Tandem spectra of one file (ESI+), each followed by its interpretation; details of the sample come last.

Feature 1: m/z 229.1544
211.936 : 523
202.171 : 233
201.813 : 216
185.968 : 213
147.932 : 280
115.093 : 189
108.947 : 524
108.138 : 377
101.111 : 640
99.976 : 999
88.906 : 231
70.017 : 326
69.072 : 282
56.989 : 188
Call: Tentative composition C11H21N2O3+. This scan alone may not settle the call. Much of the strong signal is not assigned to this ion. Retention 0.6 min.

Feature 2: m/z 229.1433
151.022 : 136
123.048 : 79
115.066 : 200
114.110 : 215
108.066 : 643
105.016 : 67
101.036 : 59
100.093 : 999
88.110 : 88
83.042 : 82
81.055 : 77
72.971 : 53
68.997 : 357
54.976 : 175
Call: Tentative composition C12H21O4+. This ion alone may not settle the call. Much of the strong signal is not assigned to this ion. Retention 0.6 min.

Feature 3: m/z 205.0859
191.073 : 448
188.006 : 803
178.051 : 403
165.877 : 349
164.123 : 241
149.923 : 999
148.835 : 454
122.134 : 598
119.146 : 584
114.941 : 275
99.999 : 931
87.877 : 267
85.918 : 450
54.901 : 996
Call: Tentative composition C12H13O3+. Much of the strong signal is not assigned to this ion. Retention 0.6 min.

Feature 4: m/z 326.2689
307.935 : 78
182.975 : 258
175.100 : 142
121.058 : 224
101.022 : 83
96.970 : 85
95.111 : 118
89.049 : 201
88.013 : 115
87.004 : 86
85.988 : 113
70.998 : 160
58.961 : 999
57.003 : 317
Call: Tentative composition C19H36NO3+. Much of the strong signal is not assigned to this ion. Retention 0.6 min.

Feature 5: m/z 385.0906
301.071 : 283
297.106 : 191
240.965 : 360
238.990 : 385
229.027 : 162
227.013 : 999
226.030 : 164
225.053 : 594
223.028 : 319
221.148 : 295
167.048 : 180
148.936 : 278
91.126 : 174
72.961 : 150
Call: Reads as siloxane background ion. This scan alone may not settle the call. Retention 0.6 min.

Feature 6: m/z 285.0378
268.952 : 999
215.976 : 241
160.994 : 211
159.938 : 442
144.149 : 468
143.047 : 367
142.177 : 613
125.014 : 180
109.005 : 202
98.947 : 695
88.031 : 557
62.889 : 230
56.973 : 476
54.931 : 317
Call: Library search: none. No confident formula. Mass differences fit C6H8O6 to 109.005. Retention 0.6 min.

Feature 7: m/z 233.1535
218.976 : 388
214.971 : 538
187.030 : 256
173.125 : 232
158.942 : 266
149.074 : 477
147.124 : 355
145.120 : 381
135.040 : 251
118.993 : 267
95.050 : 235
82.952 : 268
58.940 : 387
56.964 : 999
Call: Tentative composition C15H21O2+. This scan alone may not settle the call. Much of the strong signal is not assigned to this ion. Retention 0.6 min.

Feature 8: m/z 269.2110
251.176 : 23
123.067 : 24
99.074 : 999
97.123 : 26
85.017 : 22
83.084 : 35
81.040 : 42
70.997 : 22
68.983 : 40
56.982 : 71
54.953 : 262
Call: Composition C16H29O3+; not identified further. This scan alone may not settle the call. Much of the strong signal is not assigned to this ion. Retention 0.6 min.

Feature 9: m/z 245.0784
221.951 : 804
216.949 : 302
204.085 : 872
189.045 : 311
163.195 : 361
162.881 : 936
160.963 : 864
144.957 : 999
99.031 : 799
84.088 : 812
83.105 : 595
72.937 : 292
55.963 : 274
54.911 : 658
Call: Tentative composition C12H14NaO4+. Much of the strong signal is not assigned to this ion. Retention 0.6 min.

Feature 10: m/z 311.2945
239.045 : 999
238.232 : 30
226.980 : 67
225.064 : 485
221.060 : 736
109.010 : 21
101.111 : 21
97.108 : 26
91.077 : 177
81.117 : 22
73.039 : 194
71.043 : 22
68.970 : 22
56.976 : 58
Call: Tentative composition C20H39O2+. Much of the strong signal is not assigned to this ion. Retention 0.6 min.

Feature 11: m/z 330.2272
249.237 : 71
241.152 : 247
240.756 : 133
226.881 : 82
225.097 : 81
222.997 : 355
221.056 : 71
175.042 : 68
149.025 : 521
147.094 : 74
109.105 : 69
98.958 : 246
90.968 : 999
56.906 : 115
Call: Tentative composition C17H32NO5+. Much of the strong signal is not assigned to this ion. Retention 0.6 min.

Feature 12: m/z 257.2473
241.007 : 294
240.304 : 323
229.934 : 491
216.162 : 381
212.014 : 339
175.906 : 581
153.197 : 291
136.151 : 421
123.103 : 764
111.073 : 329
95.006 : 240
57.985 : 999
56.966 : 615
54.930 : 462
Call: Tentative composition C16H33O2+. Much of the strong signal is not assigned to this ion. Retention 0.6 min.

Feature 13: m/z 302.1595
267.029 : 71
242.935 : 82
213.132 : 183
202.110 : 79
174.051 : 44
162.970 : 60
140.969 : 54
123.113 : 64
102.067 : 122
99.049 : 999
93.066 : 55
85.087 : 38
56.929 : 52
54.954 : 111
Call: Composition C14H24NO6+; not identified further. This scan alone may not settle the call. Much of the strong signal is not assigned to this ion. Retention 0.6 min.

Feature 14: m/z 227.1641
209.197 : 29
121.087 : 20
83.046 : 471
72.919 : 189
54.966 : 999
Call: Composition C13H23O3+; not identified further. This scan alone may not settle the call. Much of the strong signal is not assigned to this ion. Retention 0.6 min.

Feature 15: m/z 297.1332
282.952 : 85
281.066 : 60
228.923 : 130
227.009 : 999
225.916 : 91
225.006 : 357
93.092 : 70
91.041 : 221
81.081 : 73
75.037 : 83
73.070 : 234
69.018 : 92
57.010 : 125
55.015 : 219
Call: Tentative composition C15H21O6+. The call may need more than this one scan. Much of the strong signal is not assigned to this ion. Retention 0.6 min.

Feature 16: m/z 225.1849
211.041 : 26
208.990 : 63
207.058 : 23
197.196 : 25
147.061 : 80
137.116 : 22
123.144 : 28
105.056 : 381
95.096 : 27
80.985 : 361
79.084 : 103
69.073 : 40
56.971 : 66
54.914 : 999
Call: Tentative composition C14H25O2+. Retention 0.6 min.

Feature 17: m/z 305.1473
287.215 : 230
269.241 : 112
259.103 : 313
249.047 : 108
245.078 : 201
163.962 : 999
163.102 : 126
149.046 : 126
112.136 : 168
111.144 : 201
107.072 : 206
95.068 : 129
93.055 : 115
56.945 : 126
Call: Tentative composition C14H22N2NaO4+. This ion alone may not settle the call. Much of the strong signal is not assigned to this ion. Retention 0.6 min.

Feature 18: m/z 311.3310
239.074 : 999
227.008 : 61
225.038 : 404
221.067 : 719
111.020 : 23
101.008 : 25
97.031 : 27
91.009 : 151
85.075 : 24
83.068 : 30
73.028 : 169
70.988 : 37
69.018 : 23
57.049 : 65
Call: Reads as siloxane background ion. This scan alone may not settle the call. Retention 0.6 min.

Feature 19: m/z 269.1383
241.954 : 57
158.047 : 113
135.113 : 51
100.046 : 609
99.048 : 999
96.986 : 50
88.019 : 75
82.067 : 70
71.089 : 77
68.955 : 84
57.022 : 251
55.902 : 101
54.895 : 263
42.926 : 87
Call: Tentative composition C14H21O5+. This ion alone may not settle the call. Much of the strong signal is not assigned to this ion. Retention 0.6 min.

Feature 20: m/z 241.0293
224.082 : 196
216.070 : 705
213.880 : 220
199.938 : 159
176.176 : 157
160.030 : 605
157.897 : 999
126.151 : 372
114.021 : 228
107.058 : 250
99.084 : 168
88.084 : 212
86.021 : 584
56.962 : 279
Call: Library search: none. No confident formula. Retention 0.6 min.

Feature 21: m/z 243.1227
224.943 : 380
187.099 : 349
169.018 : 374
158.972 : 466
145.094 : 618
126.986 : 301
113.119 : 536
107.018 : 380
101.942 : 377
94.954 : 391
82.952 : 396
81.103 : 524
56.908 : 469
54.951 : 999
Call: Tentative composition C12H19O5+. This ion alone may not settle the call. Retention 0.6 min.

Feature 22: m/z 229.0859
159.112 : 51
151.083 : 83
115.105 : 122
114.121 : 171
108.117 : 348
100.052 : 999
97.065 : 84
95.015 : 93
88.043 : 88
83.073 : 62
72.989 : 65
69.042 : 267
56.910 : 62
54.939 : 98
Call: Tentative composition C14H13O3+. Retention 0.6 min.
Fragment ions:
  97.065 C6H9O+

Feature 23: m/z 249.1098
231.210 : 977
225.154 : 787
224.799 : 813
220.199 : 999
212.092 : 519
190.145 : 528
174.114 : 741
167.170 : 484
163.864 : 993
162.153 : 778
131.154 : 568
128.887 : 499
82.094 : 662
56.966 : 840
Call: Composition C12H18NaO4+; not identified further. This ion alone may not settle the call. Retention 0.6 min.

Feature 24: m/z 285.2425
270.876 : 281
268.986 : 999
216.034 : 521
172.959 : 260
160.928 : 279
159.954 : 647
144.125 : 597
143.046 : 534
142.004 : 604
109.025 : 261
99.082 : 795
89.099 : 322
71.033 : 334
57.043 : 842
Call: Tentative composition C17H33O3+. Much of the strong signal is not assigned to this ion. Retention 0.6 min.

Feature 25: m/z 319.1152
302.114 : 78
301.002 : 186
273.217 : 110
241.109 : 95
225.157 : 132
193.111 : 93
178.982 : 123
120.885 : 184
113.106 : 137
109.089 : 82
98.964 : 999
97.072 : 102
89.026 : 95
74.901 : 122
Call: Tentative composition C15H20NaO6+. This ion alone may not settle the call. Much of the strong signal is not assigned to this ion. Retention 0.6 min.

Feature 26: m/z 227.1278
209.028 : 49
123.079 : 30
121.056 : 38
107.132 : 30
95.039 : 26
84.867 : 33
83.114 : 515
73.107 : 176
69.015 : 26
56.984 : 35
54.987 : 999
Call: Composition C12H19O4+; not identified further. This scan alone may not settle the call. Much of the strong signal is not assigned to this ion. Retention 0.6 min.

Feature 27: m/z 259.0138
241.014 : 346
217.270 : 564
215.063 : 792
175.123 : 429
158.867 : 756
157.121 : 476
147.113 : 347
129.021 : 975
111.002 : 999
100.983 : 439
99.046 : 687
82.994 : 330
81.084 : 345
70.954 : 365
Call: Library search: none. No confident formula. Retention 0.6 min.

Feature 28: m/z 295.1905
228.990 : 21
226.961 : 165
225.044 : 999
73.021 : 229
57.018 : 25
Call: Reads as siloxane background ion. This scan alone may not settle the call. Retention 0.6 min.

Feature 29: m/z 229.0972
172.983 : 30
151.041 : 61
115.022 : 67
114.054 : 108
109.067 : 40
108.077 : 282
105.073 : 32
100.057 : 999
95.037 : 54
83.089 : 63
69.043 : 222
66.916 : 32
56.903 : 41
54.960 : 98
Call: Tentative composition C13H13N2O2+. Much of the strong signal is not assigned to this ion. Retention 0.6 min.

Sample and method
Organism: Homo sapiens
MS platform: Orbitrap Eclipse
Material: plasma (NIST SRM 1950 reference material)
Method: MS/MS in quadrupole linear ion trap
Study: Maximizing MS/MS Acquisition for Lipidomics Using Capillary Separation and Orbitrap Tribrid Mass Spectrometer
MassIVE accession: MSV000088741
